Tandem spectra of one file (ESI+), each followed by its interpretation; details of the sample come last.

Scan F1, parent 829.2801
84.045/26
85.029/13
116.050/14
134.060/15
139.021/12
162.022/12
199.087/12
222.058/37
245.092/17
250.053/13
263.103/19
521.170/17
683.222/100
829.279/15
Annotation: By mass alone: 134.060 C8H8NO+, 116.050 C8H6N+, 85.029 C4H5O2+, 84.045 C4H6NO+. Commonly read as 84.045 (glutamate or glutamine fragment), though other structures fit. Formula: undetermined. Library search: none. Energy setting: 27.5.

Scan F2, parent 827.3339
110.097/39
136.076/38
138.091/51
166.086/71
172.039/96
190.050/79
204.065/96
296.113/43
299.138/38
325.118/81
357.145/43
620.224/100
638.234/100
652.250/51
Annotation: By mass alone: 138.091 C8H12NO+, 136.076 C8H10NO+, 110.097 C7H12N+. Commonly read as 136.076 (tyrosine immonium), though other structures fit. Formula: undetermined. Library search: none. Energy setting: 27.5.

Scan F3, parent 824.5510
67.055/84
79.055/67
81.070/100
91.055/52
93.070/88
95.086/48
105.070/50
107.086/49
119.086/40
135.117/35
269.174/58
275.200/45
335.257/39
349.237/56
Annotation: By mass alone: 135.117 C10H15+, 119.086 C9H11+, 107.086 C8H11+, 105.070 C8H9+, 95.086 C7H11+, 93.070 C7H9+, 91.055 C7H7+, 81.070 C6H9+, 79.055 C6H7+. Commonly read as 91.055 (benzyl or tropylium), though other structures fit. Formula: undetermined. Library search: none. Energy setting: 27.5.

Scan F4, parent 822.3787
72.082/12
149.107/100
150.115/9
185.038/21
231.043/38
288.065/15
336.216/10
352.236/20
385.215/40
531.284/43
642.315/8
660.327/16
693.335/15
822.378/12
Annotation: Losses from the precursor: C6H10O5 to 660.327. By mass alone: 149.107 C9H13N2+. Formula: undetermined. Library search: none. Energy setting: 27.5.

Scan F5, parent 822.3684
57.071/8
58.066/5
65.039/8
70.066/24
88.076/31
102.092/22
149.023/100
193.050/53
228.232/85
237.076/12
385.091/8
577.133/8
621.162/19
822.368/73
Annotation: By mass alone: 149.023 C8H5O3+, 102.092 C5H12NO+, 88.076 C4H10NO+. Commonly read as 149.023 (phthalate), though other structures fit. Formula: undetermined. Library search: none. Energy setting: 27.5.

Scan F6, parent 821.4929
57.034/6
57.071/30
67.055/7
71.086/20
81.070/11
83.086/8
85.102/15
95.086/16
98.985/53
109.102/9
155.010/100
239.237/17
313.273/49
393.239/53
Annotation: By mass alone: 109.102 C8H13+, 95.086 C7H11+, 85.102 C6H13+, 83.086 C6H11+, 81.070 C6H9+. Formula: undetermined. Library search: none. Energy setting: 27.5.

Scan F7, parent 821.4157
61.029/71 (C2H5O2+)
67.055/29 (C5H7+)
69.034/27 (C4H5O+)
73.029/21 (C3H5O2+)
79.055/21 (C6H7+)
81.034/23 (C5H5O+)
81.070/30 (C6H9+)
85.029/100 (C4H5O2+)
91.039/54 (C3H7O3+)
93.070/22 (C7H9+)
97.029/75 (C5H5O2+)
127.039/35 (C6H7O3+)
145.049/28 (C6H9O4+)
335.258/46 (C21H35O3+)
Annotation: Ion formula probably C39H65O18+. Energy setting: 27.5.

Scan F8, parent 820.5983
57.071/65 (C4H9+)
59.050/13 (C3H7O+)
71.086/48 (C5H11+)
73.066/6 (C4H9O+)
85.102/39 (C6H13+)
87.045/20 (C4H7O2+)
89.060/100 (C4H9O2+)
99.117/6 (C7H15+)
103.076/7 (C5H11O2+)
117.091/6 (C6H13O2+)
131.070/7 (C6H11O3+)
133.086/77 (C6H13O3+)
177.112/28 (C8H17O4+)
221.138/5 (C10H21O5+)
Annotation: Likely formula C40H82O15 ([M+NH4]+, ion C40H86NO15+). Energy setting: 27.5.
Candidates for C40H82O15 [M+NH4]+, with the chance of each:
- CCCCCCCCCCCCOCCOCCOCCOCCOCCOCCOCCOCCOCCOCCOCCOCCOCCOCCO, p=0.30
- none of these, p=0.70

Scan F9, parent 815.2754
137.060/21 (C8H9O2+)
153.054/24 (C8H9O3+)
167.070/96 (C9H11O3+)
175.075/45 (C11H11O2+)
187.075/15 (C12H11O2+)
191.070/16 (C11H11O3+)
193.086/15 (C11H13O3+)
199.075/16 (C13H11O2+)
307.096/13
319.096/33 (C20H15O4+)
323.127/14
339.122/52 (C20H19O5+)
351.122/100
353.138/15
Annotation: Ion formula probably C40H47O18+. Energy setting: 27.5.

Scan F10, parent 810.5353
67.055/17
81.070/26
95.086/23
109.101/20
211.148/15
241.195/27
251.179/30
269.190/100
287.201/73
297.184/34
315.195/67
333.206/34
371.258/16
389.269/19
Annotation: By mass alone: 109.101 C8H13+, 95.086 C7H11+, 81.070 C6H9+. Formula: undetermined. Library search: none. Energy setting: 27.5.

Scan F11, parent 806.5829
57.071/52 (C4H9+)
59.050/13 (C3H7O+)
71.086/45 (C5H11+)
73.066/5 (C4H9O+)
85.102/43 (C6H13+)
87.045/21 (C4H7O2+)
89.060/100 (C4H9O2+)
103.076/7 (C5H11O2+)
117.091/6 (C6H13O2+)
131.070/7 (C6H11O3+)
133.086/74 (C6H13O3+)
175.097/5 (C8H15O4+)
177.112/25 (C8H17O4+)
221.138/6 (C10H21O5+)
Annotation: [M+NH4]+ of C39H80O15; a weak lead is CCCCCCCCCCCOCCOCCOCCOCCOCCOCCOCCOCCOCCOCCOCCOCCOCCOCCO or something close to it. Likely class: Organooxygen compounds. Energy setting: 27.5.
Candidates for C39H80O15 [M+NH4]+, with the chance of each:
- CCCCCCCCCCCOCCOCCOCCOCCOCCOCCOCCOCCOCCOCCOCCOCCOCCOCCO, p=0.38
- none of these, p=0.62

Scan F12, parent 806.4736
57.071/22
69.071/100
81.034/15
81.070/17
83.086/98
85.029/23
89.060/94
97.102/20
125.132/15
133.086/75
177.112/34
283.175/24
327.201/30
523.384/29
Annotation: By mass alone: 133.086 C6H13O3+, 125.132 C9H17+, 97.102 C7H13+, 89.060 C4H9O2+, 85.029 C4H5O2+, 83.086 C6H11+, 81.070 C6H9+, 81.034 C5H5O+. Commonly read as 133.086 (polyethylene glycol unit), 89.060 (polyethylene glycol unit), though other structures fit. Formula: undetermined. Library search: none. Energy setting: 27.5.

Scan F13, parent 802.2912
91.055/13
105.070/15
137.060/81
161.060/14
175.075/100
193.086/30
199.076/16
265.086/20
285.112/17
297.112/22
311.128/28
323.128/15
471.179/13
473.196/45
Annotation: By mass alone: 105.070 C8H9+, 91.055 C7H7+. Formula: undetermined. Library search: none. Energy setting: 27.5.

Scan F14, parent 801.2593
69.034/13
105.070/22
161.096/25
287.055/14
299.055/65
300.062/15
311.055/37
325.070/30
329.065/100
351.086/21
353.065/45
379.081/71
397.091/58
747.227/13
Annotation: By mass alone: 161.096 C11H13O+, 105.070 C8H9+. Formula: undetermined. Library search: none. Energy setting: 27.5.

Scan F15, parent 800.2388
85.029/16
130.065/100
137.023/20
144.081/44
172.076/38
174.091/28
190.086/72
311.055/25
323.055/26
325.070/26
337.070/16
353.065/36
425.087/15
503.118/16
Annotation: By mass alone: 172.076 C11H10NO+, 144.081 C10H10N+, 137.023 C7H5O3+, 130.065 C9H8N+, 85.029 C4H5O2+. Commonly read as 130.065 (indole methylene), though other structures fit. Formula: undetermined. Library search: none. Energy setting: 27.5.

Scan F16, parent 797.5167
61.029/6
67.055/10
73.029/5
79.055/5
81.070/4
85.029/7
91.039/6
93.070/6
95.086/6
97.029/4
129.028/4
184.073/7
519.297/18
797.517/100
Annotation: By mass alone: 97.029 C5H5O2+, 95.086 C7H11+, 93.070 C7H9+, 91.039 C3H7O3+, 85.029 C4H5O2+, 81.070 C6H9+, 79.055 C6H7+, 73.029 C3H5O2+. Formula: undetermined. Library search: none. Energy setting: 27.5.

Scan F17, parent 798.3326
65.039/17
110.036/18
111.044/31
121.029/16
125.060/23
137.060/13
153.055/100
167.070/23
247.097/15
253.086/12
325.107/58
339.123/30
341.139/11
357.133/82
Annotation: By mass alone: 153.055 C8H9O3+, 125.060 C7H9O2+, 111.044 C6H7O2+. Formula: undetermined. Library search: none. Energy setting: 27.5.

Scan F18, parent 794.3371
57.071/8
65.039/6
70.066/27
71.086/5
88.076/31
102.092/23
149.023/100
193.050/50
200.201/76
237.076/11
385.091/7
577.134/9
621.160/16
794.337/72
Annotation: By mass alone: 149.023 C8H5O3+, 102.092 C5H12NO+, 88.076 C4H10NO+. Commonly read as 149.023 (phthalate), though other structures fit. Formula: undetermined. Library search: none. Energy setting: 27.5.

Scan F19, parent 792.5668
57.071/31 (C4H9+)
59.050/13 (C3H7O+)
71.086/60 (C5H11+)
73.066/5 (C4H9O+)
85.102/37 (C6H13+)
87.045/19 (C4H7O2+)
89.060/100 (C4H9O2+)
103.076/7 (C5H11O2+)
117.091/6 (C6H13O2+)
130.086/5
131.070/7 (C6H11O3+)
133.086/70 (C6H13O3+)
177.112/27 (C8H17O4+)
229.216/5 (C14H29O2+)
Annotation: [M+NH4]+ of C38H78O15; a weak lead is CCCCCCCCCCOCCOCCOCCOCCOCCOCCOCCOCCOCCOCCOCCOCCOCCOCCO or something close to it. Energy setting: 27.5.
Candidates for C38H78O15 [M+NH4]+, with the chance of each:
- CCCCCCCCCCOCCOCCOCCOCCOCCOCCOCCOCCOCCOCCOCCOCCOCCOCCO, p=0.69
- none of these, p=0.31

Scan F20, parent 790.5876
57.071/100 (C4H9+)
59.050/21 (C3H7O+)
71.086/70 (C5H11+)
85.102/60 (C6H13+)
87.045/12 (C4H7O2+)
89.060/69 (C4H9O2+)
99.117/12 (C7H15+)
113.133/5 (C8H17+)
117.091/5 (C6H13O2+)
133.086/56 (C6H13O3+)
155.179/9 (C11H23+)
177.112/22 (C8H17O4+)
213.221/13 (C14H29O+)
503.303/5
Annotation: Likely formula C39H80O14 ([M+NH4]+, ion C39H84NO14+). Energy setting: 27.5.
Candidates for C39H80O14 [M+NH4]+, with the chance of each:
- CCCCCCCCCCCCCOCCOCCOCCOCCOCCOCCOCCOCCOCCOCCOCCOCCOCCO, p=0.26
- CC(C)CCCCCCCCCCOCCOCCOCCOCCOCCOCCOCCOCCOCCOCCOCCOCCOCCO, p=0.05
- none of these, p=0.69

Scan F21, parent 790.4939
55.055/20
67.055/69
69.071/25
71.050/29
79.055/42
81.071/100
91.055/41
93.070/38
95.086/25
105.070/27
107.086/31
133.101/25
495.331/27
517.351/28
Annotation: By mass alone: 133.101 C10H13+, 107.086 C8H11+, 105.070 C8H9+, 95.086 C7H11+, 93.070 C7H9+, 91.055 C7H7+, 81.071 C6H9+. Commonly read as 91.055 (benzyl or tropylium), though other structures fit. Formula: undetermined. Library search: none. Energy setting: 27.5.

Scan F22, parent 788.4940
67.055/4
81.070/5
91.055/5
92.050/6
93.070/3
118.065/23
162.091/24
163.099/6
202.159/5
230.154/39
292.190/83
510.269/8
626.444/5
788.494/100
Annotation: By mass alone: 162.091 C10H12NO+, 118.065 C8H8N+, 92.050 C6H6N+, 91.055 C7H7+, 81.070 C6H9+. Formula: undetermined. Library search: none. Energy setting: 27.5.

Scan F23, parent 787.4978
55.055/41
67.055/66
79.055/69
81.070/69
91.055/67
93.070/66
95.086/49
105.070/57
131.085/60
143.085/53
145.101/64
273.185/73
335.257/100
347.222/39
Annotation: By mass alone: 145.101 C11H13+, 143.085 C11H11+, 131.085 C10H11+, 105.070 C8H9+, 95.086 C7H11+, 93.070 C7H9+, 91.055 C7H7+, 81.070 C6H9+, 79.055 C6H7+. Commonly read as 91.055 (benzyl or tropylium), though other structures fit. Formula: undetermined. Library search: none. Energy setting: 27.5.

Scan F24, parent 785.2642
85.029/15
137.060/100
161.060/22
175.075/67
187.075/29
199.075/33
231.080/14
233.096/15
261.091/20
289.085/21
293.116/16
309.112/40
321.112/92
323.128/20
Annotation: By mass alone: 85.029 C4H5O2+. Formula: undetermined. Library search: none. Energy setting: 27.5.

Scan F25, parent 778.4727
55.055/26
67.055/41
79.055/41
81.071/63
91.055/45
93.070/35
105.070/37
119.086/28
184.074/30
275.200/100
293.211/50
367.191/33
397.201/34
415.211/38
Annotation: By mass alone: 119.086 C9H11+, 105.070 C8H9+, 93.070 C7H9+, 91.055 C7H7+, 79.055 C6H7+. Commonly read as 91.055 (benzyl or tropylium), though other structures fit. Formula: undetermined. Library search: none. Energy setting: 27.5.

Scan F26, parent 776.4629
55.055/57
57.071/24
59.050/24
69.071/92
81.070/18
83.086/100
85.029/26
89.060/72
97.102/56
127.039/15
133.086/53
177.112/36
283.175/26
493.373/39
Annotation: By mass alone: 133.086 C6H13O3+, 127.039 C6H7O3+, 97.102 C7H13+, 89.060 C4H9O2+, 85.029 C4H5O2+, 83.086 C6H11+, 81.070 C6H9+. Commonly read as 133.086 (polyethylene glycol unit), 89.060 (polyethylene glycol unit), though other structures fit. Formula: undetermined. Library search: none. Energy setting: 27.5.

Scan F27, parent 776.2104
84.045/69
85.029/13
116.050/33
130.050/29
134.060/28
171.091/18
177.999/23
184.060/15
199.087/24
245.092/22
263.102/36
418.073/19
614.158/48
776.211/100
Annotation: Losses from the precursor: C6H10O5 to 614.158. By mass alone: 134.060 C8H8NO+, 130.050 C5H8NO3+, 116.050 C8H6N+, 85.029 C4H5O2+, 84.045 C4H6NO+. Commonly read as 84.045 (glutamate or glutamine fragment), though other structures fit. Formula: undetermined. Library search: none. Energy setting: 27.5.

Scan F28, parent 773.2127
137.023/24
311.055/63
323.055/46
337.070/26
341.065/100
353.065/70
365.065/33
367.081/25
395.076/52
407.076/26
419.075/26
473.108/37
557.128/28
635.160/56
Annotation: Likely formula C33H40O21 ([M+H]+, ion C33H41O21+). Energy setting: 27.5.

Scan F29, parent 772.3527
70.066/18
86.097/7
91.055/7 (C7H7+)
122.036/7
131.049/12 (C9H7O+)
137.060/100 (C8H9O2+)
151.075/17 (C9H11O2+)
161.059/12 (C10H9O2+)
163.076/13 (C10H11O2+)
175.075/13 (C11H11O2+)
265.085/14 (C17H13O3+)
277.086/11 (C18H13O3+)
297.111/18
309.111/11
Annotation: [M+NH4]+ of C40H50O14; a weak lead is COc1cc(C(O)C(CO)Oc2ccc(CC(CO)C(CO)Cc3ccc(OC(CO)C(O)c4ccc(O)c(OC)c4)c(OC)c3)cc2OC)ccc1O or something close to it. Energy setting: 27.5.
Candidates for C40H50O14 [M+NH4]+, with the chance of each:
- COc1cc(C(O)C(CO)Oc2ccc(CC(CO)C(CO)Cc3ccc(OC(CO)C(O)c4ccc(O)c(OC)c4)c(OC)c3)cc2OC)ccc1O, p=0.13
- none of these, p=0.87

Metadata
Source given for the study: Passiflora edulis
Instrument: Q Exactive
Title: Reference metabolome of Passiflora edulis, several tissues, redundant spectra removed
